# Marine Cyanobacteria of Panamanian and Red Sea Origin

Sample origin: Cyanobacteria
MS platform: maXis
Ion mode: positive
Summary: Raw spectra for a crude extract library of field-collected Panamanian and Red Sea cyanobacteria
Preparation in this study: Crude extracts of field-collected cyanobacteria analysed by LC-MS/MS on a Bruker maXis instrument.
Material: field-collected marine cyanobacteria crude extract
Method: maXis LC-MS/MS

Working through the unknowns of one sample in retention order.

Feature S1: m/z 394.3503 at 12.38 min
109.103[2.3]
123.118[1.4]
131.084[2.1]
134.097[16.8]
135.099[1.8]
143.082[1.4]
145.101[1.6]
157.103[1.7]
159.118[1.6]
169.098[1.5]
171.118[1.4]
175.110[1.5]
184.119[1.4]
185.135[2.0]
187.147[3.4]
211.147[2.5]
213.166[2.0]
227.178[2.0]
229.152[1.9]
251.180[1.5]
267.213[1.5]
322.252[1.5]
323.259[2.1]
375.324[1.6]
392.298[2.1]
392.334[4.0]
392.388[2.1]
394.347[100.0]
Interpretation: Likely DODPA, CC(C)(C)CC(C)(C)c1ccc(Nc2ccc(C(C)(C)CC(C)(C)C)cc2)cc1 (C28H43N, [M+H]+).
Peak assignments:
109.103: C8H13+
123.118: C9H15+
131.084: C10H11+
134.097: C9H12N+
145.101: C11H13+
159.118: C12H15+
171.118: C13H15+
187.147: C14H19+
211.147: C16H19+ (C12H25N lost)
213.166: C16H21+ (C12H23N lost)
227.178: C17H23+ (C11H21N lost)
251.180: C19H23+ (C9H21N lost)
267.213: C20H27+ (C8H17N lost)
322.252: C23H32N+ from *C(C)(C)c1ccc(Nc2ccc(C(C)(C)CC(C)(C)C)cc2)cc1
394.347: C28H44N+ precursor
Chance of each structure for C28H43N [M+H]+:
DODPA, CC(C)(C)CC(C)(C)c1ccc(Nc2ccc(C(C)(C)CC(C)(C)C)cc2)cc1 (0.83)
not listed (0.17)

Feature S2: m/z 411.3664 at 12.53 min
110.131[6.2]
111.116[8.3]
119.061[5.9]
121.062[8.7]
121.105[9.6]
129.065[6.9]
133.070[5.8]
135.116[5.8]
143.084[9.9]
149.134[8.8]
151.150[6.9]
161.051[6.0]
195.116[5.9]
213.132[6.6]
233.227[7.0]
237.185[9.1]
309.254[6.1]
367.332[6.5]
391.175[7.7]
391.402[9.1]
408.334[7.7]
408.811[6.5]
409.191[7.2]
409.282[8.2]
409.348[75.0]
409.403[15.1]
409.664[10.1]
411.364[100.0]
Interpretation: Tentative composition C29H47O+. Another ion of the same compound would help confirm this.

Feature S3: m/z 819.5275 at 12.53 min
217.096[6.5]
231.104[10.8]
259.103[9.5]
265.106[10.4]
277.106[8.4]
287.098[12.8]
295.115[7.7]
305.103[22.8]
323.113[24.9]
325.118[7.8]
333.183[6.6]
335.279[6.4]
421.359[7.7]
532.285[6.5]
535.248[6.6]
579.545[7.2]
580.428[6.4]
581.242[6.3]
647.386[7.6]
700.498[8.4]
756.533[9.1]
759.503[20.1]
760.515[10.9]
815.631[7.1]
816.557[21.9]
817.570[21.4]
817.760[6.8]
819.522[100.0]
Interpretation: C44H76NaO12+; most likely C44H76O12 as [M+Na]+. No structure assigned. This scan alone may not settle the call.
Peak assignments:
231.104: C14H15O3+
259.103: C8H19O9+
287.098: C9H19O10+
335.279: C18H39O5+
535.248: C26H40NaO10+
759.503: C42H72NaO10+ (C2H4O2 lost)
819.522: C44H76NaO12+ precursor
